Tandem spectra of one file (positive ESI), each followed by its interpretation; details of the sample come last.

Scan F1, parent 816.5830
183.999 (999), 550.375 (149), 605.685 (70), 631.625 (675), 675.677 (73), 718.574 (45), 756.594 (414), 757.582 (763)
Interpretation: Tentatively the lipid PC O-38:5 (C46H84NO7P, [M+Na]+). Another ion of the same compound would help confirm this. It comes off at 54.6 min.
Peak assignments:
m/z 183.999 CH8NNaO6P+

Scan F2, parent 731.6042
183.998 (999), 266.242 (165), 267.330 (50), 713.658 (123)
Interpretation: The ion is C41H84N2O6P+. A better scan would help confirm this. Much of the strong signal is not assigned to this ion. It comes off at 54.7 min.

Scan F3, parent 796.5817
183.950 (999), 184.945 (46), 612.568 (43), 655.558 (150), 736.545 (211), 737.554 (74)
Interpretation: Ion formula probably C45H83NO8P+. Much of the strong signal is not assigned to this ion. It comes off at 54.8 min.

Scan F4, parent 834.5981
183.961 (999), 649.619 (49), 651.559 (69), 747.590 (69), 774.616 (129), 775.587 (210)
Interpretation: Ion formula probably C48H85NO8P+. Much of the strong signal is not assigned to this ion. It comes off at 54.9 min.

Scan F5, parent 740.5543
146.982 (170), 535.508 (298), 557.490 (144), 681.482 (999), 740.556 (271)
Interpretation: Tentatively the lipid PC O-32:1 (C40H80NO7P, [M+Na]+). It comes off at 55.0 min.
Peak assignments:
m/z 740.556 C40H80NNaO7P+ precursor
m/z 681.482 C37H71NaO7P+
m/z 535.508 C35H67O3+
m/z 146.982 C2H5NaO4P+

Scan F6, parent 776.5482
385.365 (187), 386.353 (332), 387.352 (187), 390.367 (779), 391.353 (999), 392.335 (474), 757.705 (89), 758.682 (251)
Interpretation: Ion formula probably C45H77NO7P+. What was isolated is the M+2 isotope of that ion. It comes off at 55.0 min.

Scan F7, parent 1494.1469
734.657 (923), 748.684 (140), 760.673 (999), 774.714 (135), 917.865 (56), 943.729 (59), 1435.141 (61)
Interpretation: Ion formula probably C80H164N2NaO16P2+. Another ion of the same compound would help confirm this. Much of the strong signal is not assigned to this ion. It comes off at 55.1 min.

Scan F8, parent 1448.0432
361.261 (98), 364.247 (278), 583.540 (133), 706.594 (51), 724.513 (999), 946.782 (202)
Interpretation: Ion formula probably C82H149N2O14P2+. Another ion of the same compound would help confirm this. Much of the strong signal is not assigned to this ion. It comes off at 55.3 min.

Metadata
Sample origin: Homo sapiens
Mass spectrometer: LTQ Orbitrap Velos
Time: 12 hours
Material: Calu-3 2B4 cells
Method: lipidomics, positive mode
Treatment: MERS-CoV delta4b mutant infection
Dataset: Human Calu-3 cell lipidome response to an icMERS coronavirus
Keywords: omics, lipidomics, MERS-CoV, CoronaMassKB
